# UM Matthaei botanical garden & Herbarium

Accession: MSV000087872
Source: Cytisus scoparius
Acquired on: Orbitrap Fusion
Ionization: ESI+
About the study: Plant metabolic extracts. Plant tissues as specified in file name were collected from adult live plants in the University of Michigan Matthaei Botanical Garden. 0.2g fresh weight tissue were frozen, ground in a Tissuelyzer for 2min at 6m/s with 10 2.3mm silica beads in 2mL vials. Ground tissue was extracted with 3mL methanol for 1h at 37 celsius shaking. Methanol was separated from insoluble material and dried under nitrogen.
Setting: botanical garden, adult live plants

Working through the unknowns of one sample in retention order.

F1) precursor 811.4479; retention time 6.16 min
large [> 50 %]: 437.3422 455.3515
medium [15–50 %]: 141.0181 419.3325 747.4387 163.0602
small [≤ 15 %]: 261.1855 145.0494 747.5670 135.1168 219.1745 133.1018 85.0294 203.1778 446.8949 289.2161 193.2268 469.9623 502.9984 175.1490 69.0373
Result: Ion C42H67O15+, likely [M+H]+ of C42H66O15; structure open.
Peaks: m/z 455.3515 C30H47O3+; m/z 437.3422 C30H45O2+; m/z 419.3325 C30H43O+; m/z 289.2161 C19H29O2+; m/z 261.1855 C17H25O2+; m/z 219.1745 C15H23O+; m/z 175.1490 C13H19+; m/z 163.0602 C6H11O5+; m/z 145.0494 C6H9O4+; m/z 141.0181 C6H5O4+; m/z 135.1168 C10H15+; m/z 133.1018 C10H13+; m/z 85.0294 C4H5O2+
Structure candidates for C42H66O15 [M+H]+, most likely first: Azukisaponin III, CC1(C(=O)O)CCC2(C)CCC3(C)C(=CCC4C5(C)CCC(OC6OC(C(=O)O)C(O)C(O)C6OC6OC(CO)C(O)C(O)C6O)C(C)(CO)C5CCC43C)C2C1: 0.11; none of these: 0.89

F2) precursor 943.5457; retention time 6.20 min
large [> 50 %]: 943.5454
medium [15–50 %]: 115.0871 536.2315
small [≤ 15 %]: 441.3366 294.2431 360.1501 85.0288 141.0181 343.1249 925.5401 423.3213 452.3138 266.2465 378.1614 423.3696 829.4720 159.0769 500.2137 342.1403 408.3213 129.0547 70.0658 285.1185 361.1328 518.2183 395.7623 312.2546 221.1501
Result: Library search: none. No confident formula. Small ions: 159.0769 C6H11N2O3+, 129.0547 C6H9O3+, 115.0871 C5H11N2O+, 85.0288 C4H5O2+, 70.0658 C4H8N+.

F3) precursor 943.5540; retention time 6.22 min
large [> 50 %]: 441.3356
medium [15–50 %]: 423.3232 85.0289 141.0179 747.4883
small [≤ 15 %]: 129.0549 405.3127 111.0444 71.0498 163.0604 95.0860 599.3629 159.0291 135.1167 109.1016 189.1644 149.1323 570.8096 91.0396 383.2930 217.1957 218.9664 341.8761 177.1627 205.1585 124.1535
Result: Ion formula probably C54H80NaO12+. This ion alone may not settle the call.
Peaks: m/z 423.3232 C27H44NaO2+; m/z 405.3127 C27H42NaO+; m/z 217.1957 C16H25+; m/z 205.1585 C14H21O+; m/z 189.1644 C14H21+; m/z 163.0604 C6H11O5+; m/z 159.0291 C6H7O5+; m/z 149.1323 C11H17+; m/z 141.0179 C6H5O4+; m/z 135.1167 C10H15+; m/z 129.0549 C6H9O3+; m/z 111.0444 C6H7O2+; m/z 109.1016 C8H13+; m/z 95.0860 C7H11+; m/z 91.0396 C3H7O3+; m/z 85.0289 C4H5O2+; m/z 71.0498 C4H7O+
